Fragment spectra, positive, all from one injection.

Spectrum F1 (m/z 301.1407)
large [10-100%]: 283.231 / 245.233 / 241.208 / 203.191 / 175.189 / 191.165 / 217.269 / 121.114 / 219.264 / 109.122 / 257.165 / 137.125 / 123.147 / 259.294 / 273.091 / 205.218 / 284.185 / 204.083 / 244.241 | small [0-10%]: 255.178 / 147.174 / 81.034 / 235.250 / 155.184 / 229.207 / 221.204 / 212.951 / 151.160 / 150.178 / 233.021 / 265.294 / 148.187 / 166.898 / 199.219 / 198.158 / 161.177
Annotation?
Ion formula probably C16H22NaO4+. This scan alone may not settle the call. Some main peaks are unassigned, so the spectrum may be mixed. RT = 29.5 min

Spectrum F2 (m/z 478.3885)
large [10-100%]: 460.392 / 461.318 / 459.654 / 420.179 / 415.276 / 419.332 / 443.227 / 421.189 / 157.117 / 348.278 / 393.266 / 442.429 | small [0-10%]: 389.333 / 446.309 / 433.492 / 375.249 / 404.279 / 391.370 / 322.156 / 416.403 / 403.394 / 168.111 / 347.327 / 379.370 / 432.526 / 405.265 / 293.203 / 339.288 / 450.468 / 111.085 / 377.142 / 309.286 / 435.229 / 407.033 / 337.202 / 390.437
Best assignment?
Ion formula probably C29H52NO4+. Some main peaks are unassigned, so the spectrum may be mixed. RT = 29.9 min

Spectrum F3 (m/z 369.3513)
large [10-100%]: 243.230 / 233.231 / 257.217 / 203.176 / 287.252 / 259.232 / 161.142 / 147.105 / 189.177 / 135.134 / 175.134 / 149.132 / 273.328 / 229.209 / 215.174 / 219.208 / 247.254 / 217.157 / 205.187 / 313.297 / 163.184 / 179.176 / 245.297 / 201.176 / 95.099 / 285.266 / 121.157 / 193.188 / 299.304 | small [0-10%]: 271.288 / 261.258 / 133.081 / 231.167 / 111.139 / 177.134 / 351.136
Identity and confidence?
Ion formula probably C27H45+. This scan alone may not settle the call. Some main peaks are unassigned, so the spectrum may be mixed. RT = 29.8 min

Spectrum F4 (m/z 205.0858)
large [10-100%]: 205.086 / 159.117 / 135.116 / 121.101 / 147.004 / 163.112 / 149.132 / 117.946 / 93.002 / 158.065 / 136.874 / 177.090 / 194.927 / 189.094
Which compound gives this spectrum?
Ion formula probably C12H13O3+. This scan alone may not settle the call. RT = 29.7 min

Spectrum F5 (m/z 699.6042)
large [10-100%]: 331.261 [C20H36NaO2+] / 699.606 [precursor] / 369.352 [C27H45+] | small [0-10%]: 147.117 [C11H15+] / 161.133 [C12H17+] / 175.149 / 135.117 / 149.133 / 109.101
Annotation?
Likely the lipid CE 20:2 (C47H80O2, [M+Na]+). RT = 29.5 min

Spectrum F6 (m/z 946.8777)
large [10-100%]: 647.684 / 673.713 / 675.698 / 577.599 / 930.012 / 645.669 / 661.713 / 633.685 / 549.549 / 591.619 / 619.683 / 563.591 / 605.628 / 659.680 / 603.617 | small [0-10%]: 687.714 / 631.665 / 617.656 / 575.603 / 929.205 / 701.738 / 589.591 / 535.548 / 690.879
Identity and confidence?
Ion formula probably C60H116NO6+. RT = 29.9 min

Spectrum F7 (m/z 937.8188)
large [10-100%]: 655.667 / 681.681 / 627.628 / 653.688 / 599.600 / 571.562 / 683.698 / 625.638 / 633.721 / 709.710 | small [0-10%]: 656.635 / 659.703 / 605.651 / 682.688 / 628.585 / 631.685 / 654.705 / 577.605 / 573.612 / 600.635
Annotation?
The ion is C59H110NaO6+. This scan alone may not settle the call. RT = 29.5 min

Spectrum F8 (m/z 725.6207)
large [10-100%]: 357.277 [C22H38NaO2+] / 725.621 [precursor] / 369.352 [C27H45+] | small [0-10%]: 161.133 [C12H17+] / 147.117
What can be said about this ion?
A weak lead: CE 22:3, C49H82O2, [M+Na]+. RT = 29.5 min

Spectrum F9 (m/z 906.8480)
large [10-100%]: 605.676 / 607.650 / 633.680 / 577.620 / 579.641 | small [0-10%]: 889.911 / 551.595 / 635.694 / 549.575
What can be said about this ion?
The ion is C57H112NO6+. This scan alone may not settle the call. RT = 29.6 min

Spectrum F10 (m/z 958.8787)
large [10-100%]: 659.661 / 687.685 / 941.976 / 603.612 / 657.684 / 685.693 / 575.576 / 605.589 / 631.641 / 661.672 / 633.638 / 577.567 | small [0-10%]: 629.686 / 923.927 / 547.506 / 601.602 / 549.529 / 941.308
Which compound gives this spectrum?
The ion is C61H116NO6+. This scan alone may not settle the call. RT = 29.7 min

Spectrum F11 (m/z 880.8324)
large [10-100%]: 579.643 [C40H83O+] / 607.688 / 551.605 | small [0-10%]: 635.718
What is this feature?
Ion formula probably C55H110NO6+. RT = 29.7 min

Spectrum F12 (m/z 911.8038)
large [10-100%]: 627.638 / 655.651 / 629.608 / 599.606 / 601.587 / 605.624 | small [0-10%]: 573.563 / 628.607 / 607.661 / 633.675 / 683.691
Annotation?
The ion is C57H108NaO6+. This scan alone may not settle the call. RT = 29.5 min

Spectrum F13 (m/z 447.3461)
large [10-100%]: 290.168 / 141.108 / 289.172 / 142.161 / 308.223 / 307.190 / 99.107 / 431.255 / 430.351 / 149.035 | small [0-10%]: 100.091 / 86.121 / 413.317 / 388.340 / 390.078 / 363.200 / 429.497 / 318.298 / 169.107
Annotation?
Ion formula probably C28H47O4+. Some main peaks are unassigned, so the spectrum may be mixed. RT = 30.0 min

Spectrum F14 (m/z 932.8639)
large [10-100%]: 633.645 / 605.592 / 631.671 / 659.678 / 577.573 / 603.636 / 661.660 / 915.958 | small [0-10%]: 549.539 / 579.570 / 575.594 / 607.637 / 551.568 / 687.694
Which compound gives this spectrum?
Ion formula probably C59H114NO6+. RT = 29.6 min

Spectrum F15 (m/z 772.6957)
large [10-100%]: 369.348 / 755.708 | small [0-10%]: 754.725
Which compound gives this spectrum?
Ion formula probably C53H90NO2+. Some main peaks are unassigned, so the spectrum may be mixed. RT = 29.7 min

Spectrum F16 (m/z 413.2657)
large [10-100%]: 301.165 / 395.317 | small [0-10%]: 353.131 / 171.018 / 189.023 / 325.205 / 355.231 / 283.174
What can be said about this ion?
Ion formula probably C24H38NaO4+. This scan alone may not settle the call. Some main peaks are unassigned, so the spectrum may be mixed. RT = 29.9 min

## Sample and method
Organism: Homo sapiens
Acquired on: LTQ Orbitrap Velos
Preparation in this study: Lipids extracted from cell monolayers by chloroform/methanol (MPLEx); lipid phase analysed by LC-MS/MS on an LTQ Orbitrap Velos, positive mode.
Sample: method: lipidomics LC-MS/MS positive mode, LTQ Orbitrap Velos; treatment: Ebola virus infection; extract: chloroform/methanol lipid phase (MPLEx); material: hepatocarcinoma cell line cells; time: 24 h
Title: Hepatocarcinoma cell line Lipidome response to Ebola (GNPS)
